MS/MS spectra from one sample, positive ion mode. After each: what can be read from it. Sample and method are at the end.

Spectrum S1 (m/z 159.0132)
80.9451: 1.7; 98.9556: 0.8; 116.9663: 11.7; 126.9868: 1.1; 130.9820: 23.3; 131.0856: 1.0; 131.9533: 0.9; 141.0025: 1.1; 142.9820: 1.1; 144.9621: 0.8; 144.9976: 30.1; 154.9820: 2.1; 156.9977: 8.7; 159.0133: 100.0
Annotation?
Mass differences fit C2H4 to 130.9820, C3H6 to 116.9663. It comes off at 29.2 min.

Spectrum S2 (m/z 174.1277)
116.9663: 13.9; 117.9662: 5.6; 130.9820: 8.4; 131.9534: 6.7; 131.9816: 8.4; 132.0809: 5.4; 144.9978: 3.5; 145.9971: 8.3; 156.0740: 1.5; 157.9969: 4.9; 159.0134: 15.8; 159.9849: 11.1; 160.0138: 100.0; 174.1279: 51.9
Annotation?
Tentative composition C12H16N+. Another ion of the same compound would help confirm this. Much of the strong signal is not assigned to this ion. It comes off at 29.2 min.

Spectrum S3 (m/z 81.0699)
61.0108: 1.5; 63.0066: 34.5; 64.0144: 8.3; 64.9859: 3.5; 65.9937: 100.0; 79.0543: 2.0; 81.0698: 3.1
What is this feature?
Ion formula C6H9+; adduct and structure open. May be an in-source fragment. It comes off at 29.2 min.

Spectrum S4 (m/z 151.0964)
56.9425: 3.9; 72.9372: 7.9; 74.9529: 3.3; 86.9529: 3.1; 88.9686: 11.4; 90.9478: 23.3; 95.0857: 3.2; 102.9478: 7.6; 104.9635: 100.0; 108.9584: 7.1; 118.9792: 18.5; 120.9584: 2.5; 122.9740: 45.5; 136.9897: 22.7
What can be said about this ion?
Likely formula C6H14O4 ([M+H]+, ion C6H15O4+). Much of the strong signal is not assigned to this ion. It comes off at 29.2 min.

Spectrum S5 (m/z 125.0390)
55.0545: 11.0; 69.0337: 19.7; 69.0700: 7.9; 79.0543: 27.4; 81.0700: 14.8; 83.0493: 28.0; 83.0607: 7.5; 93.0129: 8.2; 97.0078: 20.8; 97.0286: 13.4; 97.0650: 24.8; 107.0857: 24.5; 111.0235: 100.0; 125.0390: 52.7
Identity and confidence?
Mass differences fit C2H4 to 97.0078. It comes off at 29.2 min.

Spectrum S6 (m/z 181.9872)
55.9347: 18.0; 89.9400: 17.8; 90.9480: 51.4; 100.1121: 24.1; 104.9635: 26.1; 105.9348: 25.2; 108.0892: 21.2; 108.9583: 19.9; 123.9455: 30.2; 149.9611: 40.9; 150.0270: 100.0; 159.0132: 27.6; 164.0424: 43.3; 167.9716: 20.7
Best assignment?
Reads as inorganic or metal-containing ion. It comes off at 29.2 min.

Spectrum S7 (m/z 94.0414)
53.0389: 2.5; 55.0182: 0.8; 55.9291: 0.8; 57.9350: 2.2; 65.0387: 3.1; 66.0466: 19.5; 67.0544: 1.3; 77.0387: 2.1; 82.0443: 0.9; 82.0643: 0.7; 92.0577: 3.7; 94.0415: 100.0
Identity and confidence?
Mass differences fit CO to 66.0466. By mass alone: 77.0387 C6H5+, 65.0387 C5H5+, 53.0389 C4H5+. It comes off at 29.2 min.

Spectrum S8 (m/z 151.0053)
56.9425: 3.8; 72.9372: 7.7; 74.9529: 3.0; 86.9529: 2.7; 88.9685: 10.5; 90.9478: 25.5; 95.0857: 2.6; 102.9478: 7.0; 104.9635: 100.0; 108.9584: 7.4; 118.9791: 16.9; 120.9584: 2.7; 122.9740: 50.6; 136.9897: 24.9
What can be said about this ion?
Reads as inorganic or metal-containing ion. It comes off at 29.3 min.

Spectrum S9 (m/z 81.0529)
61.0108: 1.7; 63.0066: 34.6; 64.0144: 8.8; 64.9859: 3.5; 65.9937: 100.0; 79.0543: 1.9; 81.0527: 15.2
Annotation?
Tentative composition C5H6N+. What was isolated is the M+1 isotope of that ion. It comes off at 29.3 min.

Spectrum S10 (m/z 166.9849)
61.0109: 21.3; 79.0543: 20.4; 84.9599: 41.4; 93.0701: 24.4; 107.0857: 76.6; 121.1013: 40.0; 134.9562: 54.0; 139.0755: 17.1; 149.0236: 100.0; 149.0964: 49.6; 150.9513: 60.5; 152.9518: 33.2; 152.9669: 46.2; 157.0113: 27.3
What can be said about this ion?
Not annotated. It comes off at 29.3 min.

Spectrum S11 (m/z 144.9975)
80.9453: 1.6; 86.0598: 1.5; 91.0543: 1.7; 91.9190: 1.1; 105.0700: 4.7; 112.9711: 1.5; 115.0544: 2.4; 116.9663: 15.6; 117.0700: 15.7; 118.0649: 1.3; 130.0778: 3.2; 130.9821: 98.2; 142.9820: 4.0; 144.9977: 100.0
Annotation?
Reads as inorganic or metal-containing ion. It comes off at 29.3 min.

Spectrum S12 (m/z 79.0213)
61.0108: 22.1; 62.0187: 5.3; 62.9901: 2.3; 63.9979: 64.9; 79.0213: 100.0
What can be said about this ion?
Best structure, with high confidence: Dimethyl sulfoxide, C[S+](C)[O-] (C2H6OS, [M+H]+). It comes off at 29.3 min.
Possible structures for C2H6OS [M+H]+ (probability): Dimethyl sulfoxide, C[S+](C)[O-] (90%) | other (10%)
Peak assignments: 79.0213 precursor | 61.0108 C2H5S+ (loss of H2O)

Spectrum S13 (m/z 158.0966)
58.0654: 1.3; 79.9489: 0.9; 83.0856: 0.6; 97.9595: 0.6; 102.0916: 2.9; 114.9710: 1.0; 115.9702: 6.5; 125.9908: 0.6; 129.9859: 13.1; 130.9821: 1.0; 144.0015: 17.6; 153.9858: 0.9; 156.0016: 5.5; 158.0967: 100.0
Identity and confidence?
Unassigned. It comes off at 29.4 min.

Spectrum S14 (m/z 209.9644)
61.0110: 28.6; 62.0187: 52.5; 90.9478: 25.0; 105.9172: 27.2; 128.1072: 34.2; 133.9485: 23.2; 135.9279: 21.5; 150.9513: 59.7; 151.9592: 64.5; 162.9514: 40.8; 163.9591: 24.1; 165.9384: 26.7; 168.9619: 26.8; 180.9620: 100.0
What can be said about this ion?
Reads as inorganic or metal-containing ion. It comes off at 29.4 min.

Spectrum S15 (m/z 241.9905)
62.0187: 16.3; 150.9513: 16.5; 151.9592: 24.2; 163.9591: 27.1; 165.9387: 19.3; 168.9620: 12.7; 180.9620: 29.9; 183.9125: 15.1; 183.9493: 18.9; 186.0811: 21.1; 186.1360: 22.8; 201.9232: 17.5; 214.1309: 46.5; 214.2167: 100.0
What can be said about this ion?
Reads as inorganic or metal-containing ion. It comes off at 29.4 min.

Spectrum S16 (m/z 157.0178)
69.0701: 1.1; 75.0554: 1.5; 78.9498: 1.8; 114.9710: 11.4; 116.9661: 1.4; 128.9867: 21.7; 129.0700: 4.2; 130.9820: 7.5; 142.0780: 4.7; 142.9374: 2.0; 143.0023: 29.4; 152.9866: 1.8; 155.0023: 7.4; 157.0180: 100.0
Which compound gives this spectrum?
Mass differences fit C2H4 to 128.9867, C3H6 to 114.9710. It comes off at 29.4 min.

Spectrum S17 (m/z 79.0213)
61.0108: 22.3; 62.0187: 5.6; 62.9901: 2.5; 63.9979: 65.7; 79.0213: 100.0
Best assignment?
Best structure, with high confidence: Dimethyl sulfoxide, C[S+](C)[O-] (C2H6OS, [M+H]+). It comes off at 29.5 min.
Possible structures for C2H6OS [M+H]+ (probability): Dimethyl sulfoxide, C[S+](C)[O-] (90%) | other (10%)
Peak assignments: 79.0213 precursor | 61.0108 C2H5S+ (loss of H2O)

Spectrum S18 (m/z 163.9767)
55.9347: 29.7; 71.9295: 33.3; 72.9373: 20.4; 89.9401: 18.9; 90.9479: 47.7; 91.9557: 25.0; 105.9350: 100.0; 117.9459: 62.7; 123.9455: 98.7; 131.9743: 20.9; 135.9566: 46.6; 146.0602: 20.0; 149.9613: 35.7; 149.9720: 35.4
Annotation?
Reads as inorganic or metal-containing ion. It comes off at 29.5 min.

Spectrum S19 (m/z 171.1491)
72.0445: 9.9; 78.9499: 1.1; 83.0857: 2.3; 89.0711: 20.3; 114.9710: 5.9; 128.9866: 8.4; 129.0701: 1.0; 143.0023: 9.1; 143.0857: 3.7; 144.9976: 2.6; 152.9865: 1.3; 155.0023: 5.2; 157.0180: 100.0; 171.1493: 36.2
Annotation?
Tentative composition C9H19N2O+. Much of the strong signal is not assigned to this ion. It comes off at 29.5 min.

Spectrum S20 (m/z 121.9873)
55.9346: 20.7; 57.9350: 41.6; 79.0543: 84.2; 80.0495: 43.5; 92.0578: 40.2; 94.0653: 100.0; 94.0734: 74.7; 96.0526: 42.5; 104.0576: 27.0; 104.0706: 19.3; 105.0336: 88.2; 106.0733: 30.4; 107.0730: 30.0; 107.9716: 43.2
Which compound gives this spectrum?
No annotation. It comes off at 29.5 min.

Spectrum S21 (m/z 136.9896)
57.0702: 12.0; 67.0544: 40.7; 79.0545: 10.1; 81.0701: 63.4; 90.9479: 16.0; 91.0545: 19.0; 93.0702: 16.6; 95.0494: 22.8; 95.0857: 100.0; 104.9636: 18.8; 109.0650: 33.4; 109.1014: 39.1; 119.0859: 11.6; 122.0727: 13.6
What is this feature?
Mass differences fit CH4O to 104.9636, C2H6O to 90.9479. It comes off at 29.5 min.

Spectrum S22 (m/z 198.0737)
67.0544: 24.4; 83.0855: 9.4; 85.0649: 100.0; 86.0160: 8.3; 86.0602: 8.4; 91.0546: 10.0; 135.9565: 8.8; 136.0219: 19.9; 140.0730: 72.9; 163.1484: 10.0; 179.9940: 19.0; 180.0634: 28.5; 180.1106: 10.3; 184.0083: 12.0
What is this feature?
Tentative composition C7H13NNaO4+. It comes off at 29.5 min.
Peak assignments: 180.0634 C7H11NNaO3+ (loss of H2O) | 91.0546 C7H7+ (loss of H6NNaO4) | 86.0602 C4H8NO+ (loss of C3H5NaO3) | 85.0649 C5H9O+ (loss of C2H4NNaO3) | 83.0855 C6H11+ (loss of CH2NNaO4) | 67.0544 C5H7+ (loss of C2H6NNaO4)

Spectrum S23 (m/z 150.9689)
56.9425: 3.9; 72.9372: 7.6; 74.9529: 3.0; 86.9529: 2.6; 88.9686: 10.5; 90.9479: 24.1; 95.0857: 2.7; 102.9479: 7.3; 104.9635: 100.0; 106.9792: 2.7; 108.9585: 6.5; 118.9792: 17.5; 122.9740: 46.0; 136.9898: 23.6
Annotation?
Reads as inorganic or metal-containing ion. It comes off at 29.5 min.

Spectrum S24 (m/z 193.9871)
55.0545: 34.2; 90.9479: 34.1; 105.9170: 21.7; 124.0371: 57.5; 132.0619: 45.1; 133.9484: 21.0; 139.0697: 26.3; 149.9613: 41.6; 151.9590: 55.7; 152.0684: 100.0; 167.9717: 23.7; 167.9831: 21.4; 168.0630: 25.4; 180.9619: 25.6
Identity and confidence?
No annotation. It comes off at 29.6 min.

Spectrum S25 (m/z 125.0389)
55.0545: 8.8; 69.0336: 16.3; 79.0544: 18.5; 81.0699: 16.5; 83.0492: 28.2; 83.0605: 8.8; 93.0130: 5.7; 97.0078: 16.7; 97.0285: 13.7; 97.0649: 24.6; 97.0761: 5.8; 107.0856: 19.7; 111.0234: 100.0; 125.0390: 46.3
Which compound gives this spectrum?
Mass differences fit C2H4 to 97.0078. It comes off at 29.6 min.

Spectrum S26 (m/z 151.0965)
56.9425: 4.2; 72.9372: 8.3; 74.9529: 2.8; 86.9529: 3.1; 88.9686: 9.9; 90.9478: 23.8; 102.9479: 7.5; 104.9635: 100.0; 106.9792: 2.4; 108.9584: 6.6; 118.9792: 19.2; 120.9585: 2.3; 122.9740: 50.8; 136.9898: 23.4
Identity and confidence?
Likely formula C6H14O4 ([M+H]+, ion C6H15O4+). Much of the strong signal is not assigned to this ion. It comes off at 29.6 min.

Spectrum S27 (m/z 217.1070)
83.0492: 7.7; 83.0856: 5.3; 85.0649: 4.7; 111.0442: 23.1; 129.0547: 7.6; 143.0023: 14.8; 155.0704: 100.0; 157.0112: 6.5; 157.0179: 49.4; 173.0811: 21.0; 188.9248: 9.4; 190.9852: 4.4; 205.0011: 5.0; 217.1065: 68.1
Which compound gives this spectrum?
Likely formula C10H16O5 ([M+H]+, ion C10H17O5+). This scan alone may not settle the call. It comes off at 29.6 min.
Possible structures (probability): Lactone G (AA-DEG), O=C1CCCCC(=O)OCCOCCO1 as [M+H]+ (17%) | bis(2-hydroxyethyl) hexanedioate, O=C(CCCCC(=O)OCCO)OCCO as [M+H-H2O]+ (5%) | other (78%)
Peak assignments: 217.1065 precursor | 173.0811 C8H13O4+ (loss of C2H4O) | 155.0704 C8H11O3+ (loss of C2H6O2) | 129.0547 C6H9O3+ (loss of C4H8O2) | 111.0442 C6H7O2+ (loss of C4H10O3) | 85.0649 C5H9O+ (loss of C5H8O4) | 83.0856 C6H11+ (loss of C4H6O5) | 83.0492 C5H7O+ (loss of C5H10O4)

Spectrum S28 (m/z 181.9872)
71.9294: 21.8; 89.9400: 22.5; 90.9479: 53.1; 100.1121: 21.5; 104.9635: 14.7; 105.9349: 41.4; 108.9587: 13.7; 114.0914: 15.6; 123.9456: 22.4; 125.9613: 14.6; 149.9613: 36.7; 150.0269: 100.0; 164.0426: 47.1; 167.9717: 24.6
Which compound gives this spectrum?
Reads as inorganic or metal-containing ion. It comes off at 29.6 min.

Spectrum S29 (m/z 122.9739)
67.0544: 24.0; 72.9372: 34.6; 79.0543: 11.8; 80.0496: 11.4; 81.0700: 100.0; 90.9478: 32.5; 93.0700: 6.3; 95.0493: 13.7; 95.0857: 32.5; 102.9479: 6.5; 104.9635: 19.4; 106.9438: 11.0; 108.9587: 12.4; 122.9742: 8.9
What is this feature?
Mass differences fit H2O to 104.9635, CH4O to 90.9478. It comes off at 29.6 min.

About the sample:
Mass spectrometer: Q Exactive HF
Setting: river, Luxembourg monitoring
Method: LC-HRMS Q Exactive HF, positive mode
Extract: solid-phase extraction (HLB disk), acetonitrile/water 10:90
Material: river surface water
Data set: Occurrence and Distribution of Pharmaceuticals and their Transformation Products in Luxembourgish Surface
